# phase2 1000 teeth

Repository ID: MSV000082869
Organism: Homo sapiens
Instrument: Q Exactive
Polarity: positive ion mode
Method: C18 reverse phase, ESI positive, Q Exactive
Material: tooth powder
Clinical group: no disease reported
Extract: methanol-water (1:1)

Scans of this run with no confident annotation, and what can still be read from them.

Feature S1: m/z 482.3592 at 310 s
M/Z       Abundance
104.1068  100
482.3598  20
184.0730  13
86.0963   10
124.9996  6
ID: Likely the lipid LPC O-16:0 (C24H52NO6P, [M+H]+). Estimated probability 0.84.
Fragment ions: 86.0963 C5H12N+; 104.1068 C5H14NO+; 124.9996 C2H6O4P+; 184.0730 C5H15NO4P+; 482.3598 C24H53NO6P+ (precursor)

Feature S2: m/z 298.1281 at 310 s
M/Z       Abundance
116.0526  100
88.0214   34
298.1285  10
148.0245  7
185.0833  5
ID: Ion formula probably C15H24NOS2+. Estimated probability 0.51.
Fragment ions: 88.0214 C3H6NS+; 116.0526 C5H10NS+; 148.0245 C5H10NS2+; 298.1285 C15H24NOS2+ (precursor)

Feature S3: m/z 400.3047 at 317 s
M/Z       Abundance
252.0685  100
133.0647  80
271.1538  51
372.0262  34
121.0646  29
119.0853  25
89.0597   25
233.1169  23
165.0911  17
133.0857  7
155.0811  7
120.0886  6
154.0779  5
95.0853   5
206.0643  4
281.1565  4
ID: Ion formula C22H42NO5+; adduct and structure open. Class: Benzene and substituted derivatives. Estimated probability 1.00.
Fragment ions: 95.0853 C7H11+; 119.0853 C9H11+; 121.0646 C8H9O+; 133.0647 C9H9O+; 165.0911 C10H13O2+; 271.1538 C14H23O5+

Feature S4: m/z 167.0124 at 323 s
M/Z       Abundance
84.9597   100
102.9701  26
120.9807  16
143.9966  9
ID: Likely inorganic or metal-containing ion. Estimated probability 0.80.

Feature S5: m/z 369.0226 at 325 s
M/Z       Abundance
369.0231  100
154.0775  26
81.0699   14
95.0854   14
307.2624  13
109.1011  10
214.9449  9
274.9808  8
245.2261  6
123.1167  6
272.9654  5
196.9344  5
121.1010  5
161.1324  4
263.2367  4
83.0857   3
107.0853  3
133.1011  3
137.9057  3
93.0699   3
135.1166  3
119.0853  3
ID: Likely inorganic or metal-containing ion. A better scan would help confirm this. Estimated probability 0.78.

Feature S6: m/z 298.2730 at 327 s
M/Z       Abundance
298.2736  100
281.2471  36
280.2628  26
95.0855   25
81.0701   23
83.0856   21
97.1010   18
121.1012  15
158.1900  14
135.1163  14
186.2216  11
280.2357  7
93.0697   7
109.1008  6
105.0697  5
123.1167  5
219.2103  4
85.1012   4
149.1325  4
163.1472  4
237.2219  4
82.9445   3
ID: A weak lead: NAE 16:1, C18H35NO2, [M+H]+. Estimated probability 0.92.
Fragment ions: 81.0701 C6H9+; 83.0856 C6H11+; 85.1012 C6H13+; 93.0697 C7H9+; 95.0855 C7H11+; 97.1010 C7H13+; 105.0697 C8H9+; 109.1008 C8H13+; 121.1012 C9H13+; 123.1167 C9H15+; 135.1163 C10H15+; 149.1325 C11H17+; 158.1900 C10H24N+; 163.1472 C12H19+; 186.2216 C12H28N+; 219.2103 C16H27+ (loss of C2H9NO2); 237.2219 C16H29O+ (loss of C2H7NO); 280.2628 C18H34NO+ (loss of H2O); 281.2471 C18H33O2+ (loss of NH3); 298.2736 C18H36NO2+ (precursor)

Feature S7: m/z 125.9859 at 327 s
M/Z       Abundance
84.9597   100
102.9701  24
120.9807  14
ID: Reads as calcium adduct ion (CaC3H4NO2+). Estimated probability 0.65.

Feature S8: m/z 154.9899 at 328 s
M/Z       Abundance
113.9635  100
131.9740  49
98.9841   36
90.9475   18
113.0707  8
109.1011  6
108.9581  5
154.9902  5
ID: Likely inorganic or metal-containing ion. Estimated probability 0.80.

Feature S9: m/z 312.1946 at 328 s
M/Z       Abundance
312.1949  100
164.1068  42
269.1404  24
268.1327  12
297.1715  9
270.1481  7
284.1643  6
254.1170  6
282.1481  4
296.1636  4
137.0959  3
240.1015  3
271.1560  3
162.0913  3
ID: [M+H]+ of C20H25NO2; a weak lead is CC1=CC(=O)C(C(C)C)=CC1=Nc1cc(C(C)C)c(O)cc1C or something close to it. Estimated probability 0.51.
Possible structures for C20H25NO2 [M+H]+ (probability): CC1=CC(=O)C(C(C)C)=CC1=Nc1cc(C(C)C)c(O)cc1C 0.41; something else 0.59
Fragment ions: 137.0959 C9H13O+; 162.0913 C10H12NO+; 164.1068 C10H14NO+; 240.1015 C15H14NO2+ (loss of C5H12); 254.1170 C16H16NO2+ (loss of C4H10); 268.1327 C17H18NO2+ (loss of C3H8); 269.1404 C17H19NO2+•; 270.1481 C17H20NO2+ (loss of C3H6); 282.1481 C18H20NO2+ (loss of C2H6); 284.1643 C18H22NO2+ (loss of C2H4); 296.1636 C19H22NO2+ (loss of CH4); 297.1715 C19H23NO2+•; 312.1949 C20H26NO2+ (precursor)

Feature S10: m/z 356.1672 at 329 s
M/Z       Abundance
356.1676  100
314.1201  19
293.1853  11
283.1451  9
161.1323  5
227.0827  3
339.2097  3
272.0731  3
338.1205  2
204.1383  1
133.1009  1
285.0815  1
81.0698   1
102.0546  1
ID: Precursor loses C3H6 to 314.1201. Fragments with one fitting formula: 161.1323 C12H17+, 133.1009 C10H13+.

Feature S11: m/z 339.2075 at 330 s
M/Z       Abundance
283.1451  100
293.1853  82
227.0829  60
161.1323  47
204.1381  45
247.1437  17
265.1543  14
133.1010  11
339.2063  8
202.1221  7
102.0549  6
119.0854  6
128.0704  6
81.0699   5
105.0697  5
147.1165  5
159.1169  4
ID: Precursor loses C4H8 to 283.1451. Fragments with one fitting formula: 161.1323 C12H17+, 133.1010 C10H13+, 119.0854 C9H11+, 102.0549 C4H8NO2+.

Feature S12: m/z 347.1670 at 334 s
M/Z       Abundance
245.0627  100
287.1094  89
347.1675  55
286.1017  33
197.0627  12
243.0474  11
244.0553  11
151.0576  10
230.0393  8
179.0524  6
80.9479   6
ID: Ranked ion formulas (unconfirmed): C20H27O3S+, score 0.22.

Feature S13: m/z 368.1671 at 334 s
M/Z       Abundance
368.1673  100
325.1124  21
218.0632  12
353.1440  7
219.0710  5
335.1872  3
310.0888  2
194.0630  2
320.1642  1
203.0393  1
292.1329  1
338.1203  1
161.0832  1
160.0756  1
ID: Likely formula C22H25NO2S ([M+H]+, ion C22H26NO2S+). Estimated probability 0.81.
Fragment ions: 160.0756 C10H10NO+; 194.0630 C10H12NOS+; 218.0632 C12H12NOS+; 219.0710 C12H13NOS+•; 292.1329 C19H18NO2+ (loss of C3H8S); 310.0888 C18H16NO2S+ (loss of C4H10); 320.1642 C21H22NO2+ (loss of CH4S); 325.1124 C19H19NO2S+•; 335.1872 C22H25NO2+•; 338.1203 C20H20NO2S+ (loss of C2H6); 353.1440 C21H23NO2S+•; 368.1673 C22H26NO2S+ (precursor)

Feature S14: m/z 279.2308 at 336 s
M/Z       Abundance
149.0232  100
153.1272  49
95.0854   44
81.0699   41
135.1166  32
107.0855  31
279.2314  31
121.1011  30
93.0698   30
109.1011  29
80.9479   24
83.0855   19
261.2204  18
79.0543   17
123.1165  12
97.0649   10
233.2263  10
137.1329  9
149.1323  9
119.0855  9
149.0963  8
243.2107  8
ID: Ion formula C18H31O2+; adduct and structure open. Class: Fatty Acyls. Estimated probability 1.00.
Fragment ions: 79.0543 C6H7+; 81.0699 C6H9+; 83.0855 C6H11+; 93.0698 C7H9+; 95.0854 C7H11+; 97.0649 C6H9O+; 107.0855 C8H11+; 109.1011 C8H13+; 119.0855 C9H11+; 121.1011 C9H13+; 123.1165 C9H15+; 135.1166 C10H15+; 137.1329 C10H17+; 149.0963 C10H13O+; 149.1323 C11H17+; 153.1272 C10H17O+; 233.2263 C17H29+ (loss of CH2O2); 243.2107 C18H27+ (loss of 2 H2O); 261.2204 C18H29O+ (loss of H2O); 279.2314 C18H31O2+ (precursor)

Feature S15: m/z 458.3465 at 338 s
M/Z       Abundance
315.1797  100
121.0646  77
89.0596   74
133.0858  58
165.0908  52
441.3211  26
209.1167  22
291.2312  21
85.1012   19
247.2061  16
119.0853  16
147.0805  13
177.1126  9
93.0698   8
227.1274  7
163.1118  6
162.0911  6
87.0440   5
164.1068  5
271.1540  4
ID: [M+NH4]+ of C25H44O6; a weak lead is CCCCCCCCCc1ccc(OCCOCCOCCOCCOCCO)cc1 or something close to it. Class: Benzene and substituted derivatives. Estimated probability 0.51.
Possible structures for C25H44O6 [M+NH4]+ (probability): CCCCCCC(C)(C)c1ccc(OCCOCCOCCOCCOCCO)cc1 0.28; CCCCCCCCCc1ccc(OCCOCCOCCOCCOCCO)cc1 0.14; something else 0.58
Fragment ions: 85.1012 C6H13+; 87.0440 C4H7O2+; 93.0698 C7H9+; 119.0853 C9H11+; 121.0646 C8H9O+; 147.0805 C10H11O+; 162.0911 C10H12NO+; 163.1118 C11H15O+; 164.1068 C10H14NO+; 165.0908 C10H13O2+; 209.1167 C12H17O3+; 227.1274 C12H19O4+; 247.2061 C17H27O+; 271.1540 C14H23O5+; 315.1797 C16H27O6+; 441.3211 C25H45O6+ (loss of NH3)
